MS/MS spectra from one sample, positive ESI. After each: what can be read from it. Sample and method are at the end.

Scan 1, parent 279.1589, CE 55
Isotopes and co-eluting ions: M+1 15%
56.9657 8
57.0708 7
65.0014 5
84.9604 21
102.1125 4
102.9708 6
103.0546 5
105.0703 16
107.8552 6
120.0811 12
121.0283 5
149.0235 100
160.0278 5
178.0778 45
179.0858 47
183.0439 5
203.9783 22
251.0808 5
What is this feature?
Ranked ion formulas (unconfirmed): C16H23O4+ (score 0.74, explains 42%). The first would be C16H22O4 as [M+H]+. Assuming C16H23O4+: fragment formulas: 179.0858 C14H11+, 149.0235 C8H5O3+, 121.0283 C7H5O2+, 105.0703 C8H9+, 103.0546 C8H7+, 57.0708 C4H9+. Eluted at 7.2 min.

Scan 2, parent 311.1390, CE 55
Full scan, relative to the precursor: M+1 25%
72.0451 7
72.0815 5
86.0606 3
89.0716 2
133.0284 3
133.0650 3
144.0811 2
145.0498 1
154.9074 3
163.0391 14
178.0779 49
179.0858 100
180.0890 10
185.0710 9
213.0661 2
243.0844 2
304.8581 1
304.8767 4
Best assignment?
Likely formula C18H18N2O3 ([M+H]+, ion C18H19N2O3+). Likely class: Fluorenes. Estimated probability 0.89. Eluted at 7.2 min.
Chance of each structure: 9H-fluoren-9-ylmethyl N-(3-amino-3-oxopropyl)carbamate, NC(=O)CCNC(=O)OCC1c2ccccc2-c2ccccc21 as [M+H]+ (in silico), p=0.14; 9H-fluoren-9-ylmethyl 3-oxoazetidine-1-carboxylate, O=C1CN(C(=O)OCC2c3ccccc3-c3ccccc32)C1 as [M+NH4]+, p=0.05; not listed, p=0.81
Peak assignments: 185.0710 C11H9N2O+ loss of C7H10O2; 179.0858 C14H11+ loss of C4H8N2O3; 178.0779 C14H10+•; 163.0391 C9H7O3+ loss of C9H12N2; 72.0815 C4H10N+; 72.0451 C3H6NO+

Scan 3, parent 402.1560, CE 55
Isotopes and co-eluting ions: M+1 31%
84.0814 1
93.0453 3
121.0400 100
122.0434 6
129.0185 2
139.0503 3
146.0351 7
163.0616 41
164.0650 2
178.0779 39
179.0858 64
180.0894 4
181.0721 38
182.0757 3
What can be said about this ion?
Likely formula C22H19N5O3 ([M+H]+, ion C22H20N5O3+). Estimated probability 0.73. Eluted at 7.1 min.
Chance of each structure for C22H19N5O3 [M+H]+: Nc1nc2[nH]cc(CNC(=O)OCC3c4ccccc4-c4ccccc43)c2c(=O)[nH]1 (in silico), p=0.15; not listed, p=0.85
Peak assignments: 181.0721 C7H9N4O2+; 179.0858 C14H11+; 178.0779 C14H10+•; 163.0616 C7H7N4O+; 146.0351 C7H4N3O+; 121.0400 C6H5N2O+

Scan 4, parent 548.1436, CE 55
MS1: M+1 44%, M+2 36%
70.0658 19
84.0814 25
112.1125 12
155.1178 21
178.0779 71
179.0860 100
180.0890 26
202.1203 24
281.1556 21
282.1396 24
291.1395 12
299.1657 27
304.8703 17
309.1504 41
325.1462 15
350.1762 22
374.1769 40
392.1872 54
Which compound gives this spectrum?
Low-mass fragments fit 112.1125 C7H14N+, 84.0814 C5H10N+, 70.0658 C4H8N+. Eluted at 7.0 min.

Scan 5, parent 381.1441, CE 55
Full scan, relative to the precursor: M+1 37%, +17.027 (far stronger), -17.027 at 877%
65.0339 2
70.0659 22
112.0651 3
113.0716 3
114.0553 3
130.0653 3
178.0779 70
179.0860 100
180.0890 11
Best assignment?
Ion formula probably C21H21N2O5+. Likely class: Fluorenes. Estimated probability 0.88. Eluted at 7.1 min.
Chance of each structure for C21H22N2O6 [M+H-H2O]+: O=C(O)NCCCC(NC(=O)OCC1c2ccccc2-c2ccccc21)C(=O)O (in silico), p=0.17; not listed, p=0.83
Peak assignments: 179.0860 C14H11+; 178.0779 C14H10+•; 70.0659 C4H8N+

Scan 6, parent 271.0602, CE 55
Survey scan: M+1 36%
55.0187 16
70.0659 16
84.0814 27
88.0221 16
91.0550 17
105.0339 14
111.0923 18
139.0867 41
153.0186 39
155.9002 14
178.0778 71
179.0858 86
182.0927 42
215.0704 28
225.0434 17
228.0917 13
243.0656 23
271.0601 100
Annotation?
Losses from the precursor: CO to 243.0656. Low-mass fragments fit 153.0186 C7H5O4+, 139.0867 C7H11N2O+, 111.0923 C6H11N2+, 91.0550 C7H7+, 84.0814 C5H10N+. Eluted at 7.1 min.

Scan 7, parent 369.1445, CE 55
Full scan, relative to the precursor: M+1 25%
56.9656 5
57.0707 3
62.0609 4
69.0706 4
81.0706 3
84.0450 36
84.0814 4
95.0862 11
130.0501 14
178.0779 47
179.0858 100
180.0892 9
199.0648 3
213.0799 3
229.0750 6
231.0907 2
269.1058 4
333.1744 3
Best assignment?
Likely formula C20H20N2O5 ([M+H]+, ion C20H21N2O5+). Likely class: Carboxylic acids and derivatives. Estimated probability 0.86. Eluted at 7.1 min.
Chance of each structure: Fmoc-glutamine, NC(=O)CCC(NC(=O)OCC1c2ccccc2-c2ccccc21)C(=O)O as [M+H]+, p=0.50; O=C(O)C1CCC(=O)N1C(=O)OCC1c2ccccc2-c2ccccc21 as [M+NH4]+, p=0.04; O=C1CC(C(=O)O)N(C(=O)OCC2c3ccccc3-c3ccccc32)C1 as [M+NH4]+, p=0.03; not listed, p=0.43
Peak assignments: 179.0858 C14H11+ loss of C6H10N2O5; 178.0779 C14H10+•; 130.0501 C5H8NO3+; 95.0862 C7H11+; 84.0814 C5H10N+; 84.0450 C4H6NO+; 69.0706 C5H9+

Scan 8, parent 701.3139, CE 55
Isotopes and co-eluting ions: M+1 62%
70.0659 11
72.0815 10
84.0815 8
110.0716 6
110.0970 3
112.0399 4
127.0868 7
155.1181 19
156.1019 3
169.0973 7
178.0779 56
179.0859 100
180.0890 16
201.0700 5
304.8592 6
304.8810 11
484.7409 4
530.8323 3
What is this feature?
Low-mass fragments fit 169.0973 C8H13N2O2+, 155.1181 C8H15N2O+, 127.0868 C6H11N2O+, 110.0716 C5H8N3+, 84.0815 C5H10N+, 72.0815 C4H10N+. Eluted at 7.0 min.

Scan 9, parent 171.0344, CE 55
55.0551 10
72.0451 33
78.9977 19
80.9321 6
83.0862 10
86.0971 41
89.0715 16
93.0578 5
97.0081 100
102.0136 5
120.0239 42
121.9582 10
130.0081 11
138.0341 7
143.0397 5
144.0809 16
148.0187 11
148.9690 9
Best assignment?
Unassigned. Eluted at 7.1 min.

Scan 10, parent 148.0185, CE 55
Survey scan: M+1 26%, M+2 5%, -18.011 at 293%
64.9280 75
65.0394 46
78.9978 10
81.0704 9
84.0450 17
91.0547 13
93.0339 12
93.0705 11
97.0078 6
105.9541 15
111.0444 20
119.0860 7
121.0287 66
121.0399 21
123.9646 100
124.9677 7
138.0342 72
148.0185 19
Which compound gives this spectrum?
Low-mass fragments fit 84.0450 C4H6NO+. Eluted at 7.1 min.

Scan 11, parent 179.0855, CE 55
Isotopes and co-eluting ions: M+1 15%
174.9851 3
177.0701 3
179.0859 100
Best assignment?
Ion formula C14H11+; adduct and structure open. May be an in-source fragment. Eluted at 7.1 min.

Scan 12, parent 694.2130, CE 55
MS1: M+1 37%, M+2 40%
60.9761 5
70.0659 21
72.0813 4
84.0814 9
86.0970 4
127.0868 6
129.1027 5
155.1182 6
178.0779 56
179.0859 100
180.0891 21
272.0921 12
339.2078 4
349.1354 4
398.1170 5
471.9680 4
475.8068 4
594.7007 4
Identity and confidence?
Low-mass fragments fit 155.1182 C8H15N2O+, 129.1027 C6H13N2O+, 127.0868 C6H11N2O+, 84.0814 C5H10N+. Eluted at 7.1 min.

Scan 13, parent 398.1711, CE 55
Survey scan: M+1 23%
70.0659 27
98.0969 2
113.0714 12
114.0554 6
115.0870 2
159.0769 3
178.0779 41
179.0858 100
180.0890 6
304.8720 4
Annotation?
[M+H]+ of C21H23N3O5; best candidate, uncertain: Fmoc-Cit-OH, NC(=O)NCCCC(NC(=O)OCC1c2ccccc2-c2ccccc21)C(=O)O. Likely class: Fluorenes. Estimated probability 0.68. Eluted at 7.0 min.
Chance of each structure for C21H23N3O5 [M+H]+: Fmoc-Cit-OH, NC(=O)NCCCC(NC(=O)OCC1c2ccccc2-c2ccccc21)C(=O)O, p=0.68; NC(CCCNC(=O)NC(=O)OCC1c2ccccc2-c2ccccc21)C(=O)O, p=0.09; not listed, p=0.23
Peak assignments: 179.0858 C14H11+; 178.0779 C14H10+•; 114.0554 C5H8NO2+; 113.0714 C5H9N2O+; 70.0659 C4H8N+

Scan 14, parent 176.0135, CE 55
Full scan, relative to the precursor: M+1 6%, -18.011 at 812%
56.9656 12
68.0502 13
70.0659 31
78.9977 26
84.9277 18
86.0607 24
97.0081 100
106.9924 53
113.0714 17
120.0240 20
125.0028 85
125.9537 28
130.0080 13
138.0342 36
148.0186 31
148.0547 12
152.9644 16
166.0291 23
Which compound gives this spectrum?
Losses from the precursor: CO to 148.0186, CH2O2 to 130.0080. Low-mass fragments fit 68.0502 C4H6N+. Eluted at 7.0 min.

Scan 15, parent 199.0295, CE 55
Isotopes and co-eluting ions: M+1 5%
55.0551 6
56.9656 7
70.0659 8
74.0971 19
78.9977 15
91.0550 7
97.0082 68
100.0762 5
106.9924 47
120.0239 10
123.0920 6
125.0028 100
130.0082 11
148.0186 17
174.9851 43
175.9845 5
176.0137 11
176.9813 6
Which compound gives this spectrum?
Low-mass fragments fit 91.0550 C7H7+. Eluted at 7.2 min.

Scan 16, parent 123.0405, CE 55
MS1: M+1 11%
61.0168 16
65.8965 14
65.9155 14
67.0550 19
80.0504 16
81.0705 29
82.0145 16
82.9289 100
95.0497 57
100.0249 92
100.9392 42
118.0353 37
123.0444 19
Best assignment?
Low-mass fragments fit 67.0550 C5H7+. Eluted at 7.2 min.

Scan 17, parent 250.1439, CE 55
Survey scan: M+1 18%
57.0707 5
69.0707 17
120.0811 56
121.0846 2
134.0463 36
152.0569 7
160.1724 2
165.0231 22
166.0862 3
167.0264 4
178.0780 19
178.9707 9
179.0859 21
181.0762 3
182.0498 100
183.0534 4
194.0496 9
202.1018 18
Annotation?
Ion formula C14H20NO3+; adduct and structure open. Some main peaks are unassigned, so the spectrum may be mixed. Eluted at 7.2 min.

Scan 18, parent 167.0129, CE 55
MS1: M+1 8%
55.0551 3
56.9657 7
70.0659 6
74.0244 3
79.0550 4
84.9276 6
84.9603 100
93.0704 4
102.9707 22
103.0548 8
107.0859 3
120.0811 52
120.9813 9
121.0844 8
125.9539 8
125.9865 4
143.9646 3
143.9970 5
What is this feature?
Unassigned. Eluted at 7.2 min.

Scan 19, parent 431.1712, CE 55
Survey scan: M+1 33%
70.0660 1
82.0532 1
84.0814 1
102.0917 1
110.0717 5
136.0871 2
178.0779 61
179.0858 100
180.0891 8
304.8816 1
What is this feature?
Ranked ion formulas (unconfirmed): C24H23N4O4+ (score 0.72, explains 83%). The first would be C24H22N4O4 as [M+H]+. Assuming C24H23N4O4+: peaks explained: 179.0858 C14H11+, 110.0717 C5H8N3+. Eluted at 7.2 min.

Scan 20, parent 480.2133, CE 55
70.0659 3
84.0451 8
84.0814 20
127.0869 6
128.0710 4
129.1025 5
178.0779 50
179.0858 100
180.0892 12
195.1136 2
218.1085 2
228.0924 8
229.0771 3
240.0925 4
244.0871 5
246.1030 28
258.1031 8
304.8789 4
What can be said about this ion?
Likely formula C26H29N3O6 ([M+H]+, ion C26H30N3O6+). Estimated probability 0.73. The spectrum may be mixed. Eluted at 7.0 min.
Chance of each structure for C26H29N3O6 [M+H]+: O=C(O)CCC(NC(=O)OCC1c2ccccc2-c2ccccc21)C(=O)NC1CCCCNC1=O, p=0.13; O=C1CCC(C(=O)NC(CCCCNC(=O)OCC2c3ccccc3-c3ccccc32)C(=O)O)N1 (in silico), p=0.07; not listed, p=0.80
Peak assignments: 258.1031 C17H12N3+; 246.1030 C16H12N3+; 244.0871 C16H10N3+; 179.0858 C14H11+; 178.0779 C14H10+•; 129.1025 C6H13N2O+; 127.0869 C6H11N2O+; 84.0814 C5H10N+; 84.0451 C4H6NO+

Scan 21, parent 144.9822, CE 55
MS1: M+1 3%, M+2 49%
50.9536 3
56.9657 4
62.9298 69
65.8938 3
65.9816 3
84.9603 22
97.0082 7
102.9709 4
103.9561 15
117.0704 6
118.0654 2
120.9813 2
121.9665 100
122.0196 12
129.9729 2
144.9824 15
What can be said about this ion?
Reads as inorganic or metal-containing ion. Estimated probability 0.80. Eluted at 7.1 min.

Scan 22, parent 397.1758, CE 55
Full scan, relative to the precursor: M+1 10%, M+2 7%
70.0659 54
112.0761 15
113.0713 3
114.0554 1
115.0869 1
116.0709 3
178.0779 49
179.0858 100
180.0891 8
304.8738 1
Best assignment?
[M+H]+ of C22H24N2O5; a weak lead is CC(=O)NCCCC(NC(=O)OCC1c2ccccc2-c2ccccc21)C(=O)O or something close to it. Estimated probability 0.51. Eluted at 7.2 min.
Chance of each structure for C22H24N2O5 [M+H]+: CC(=O)NCCCC(NC(=O)OCC1c2ccccc2-c2ccccc21)C(=O)O, p=0.14; CC(=O)NC(CCCNC(=O)OCC1c2ccccc2-c2ccccc21)C(=O)O (in silico), p=0.05; not listed, p=0.81
Peak assignments: 179.0858 C14H11+; 178.0779 C14H10+•; 112.0761 C6H10NO+; 70.0659 C4H8N+

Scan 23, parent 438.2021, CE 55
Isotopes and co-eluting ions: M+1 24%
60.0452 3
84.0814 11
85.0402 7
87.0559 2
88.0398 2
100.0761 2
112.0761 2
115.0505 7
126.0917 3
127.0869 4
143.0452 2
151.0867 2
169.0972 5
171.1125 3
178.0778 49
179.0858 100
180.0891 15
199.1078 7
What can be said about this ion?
Likely formula C24H27N3O5 ([M+H]+, ion C24H28N3O5+). Likely class: Fluorenes. Estimated probability 0.83. Eluted at 7.1 min.
Peak assignments: 199.1078 C9H15N2O3+; 179.0858 C14H11+; 178.0778 C14H10+•; 169.0972 C8H13N2O2+; 115.0505 C4H7N2O2+; 85.0402 C3H5N2O+; 84.0814 C5H10N+

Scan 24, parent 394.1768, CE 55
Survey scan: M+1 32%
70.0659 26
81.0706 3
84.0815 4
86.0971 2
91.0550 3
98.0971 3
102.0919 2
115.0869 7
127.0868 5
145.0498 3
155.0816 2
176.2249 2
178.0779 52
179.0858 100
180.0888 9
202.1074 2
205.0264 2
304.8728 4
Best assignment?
Likely formula C22H23N3O4 ([M+H]+, ion C22H24N3O4+). Estimated probability 0.80. Eluted at 7.1 min.
Chance of each structure: NC(=O)C1CCCN1C(=O)CNC(=O)OCC1c2ccccc2-c2ccccc21 as [M+H]+ (in silico), p=0.11; CNC(=O)NCCCC(NC(=O)OCC1c2ccccc2-c2ccccc21)C(=O)O as [M+H-H2O]+, p=0.07; not listed, p=0.82
Peak assignments: 179.0858 C14H11+; 178.0779 C14H10+•; 127.0868 C6H11N2O+; 115.0869 C5H11N2O+; 70.0659 C4H8N+

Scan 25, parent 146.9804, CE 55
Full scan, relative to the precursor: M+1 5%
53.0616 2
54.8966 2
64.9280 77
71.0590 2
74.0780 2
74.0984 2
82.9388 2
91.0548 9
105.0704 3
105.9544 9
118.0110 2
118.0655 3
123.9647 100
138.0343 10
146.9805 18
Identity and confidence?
Reads as inorganic or metal-containing ion. Estimated probability 0.80. Eluted at 7.2 min.

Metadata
Organism: Bacteroides thetaiotaomicron
Mass spectrometer: Thermo Q-Exactive HF
Sample metadata: treatment: 13C-labelled inulin tracer; time: 24 h; material: microbial cells; strain: ATCC 29148; method: Fmoc-derivatization-LC-HRMS
Title: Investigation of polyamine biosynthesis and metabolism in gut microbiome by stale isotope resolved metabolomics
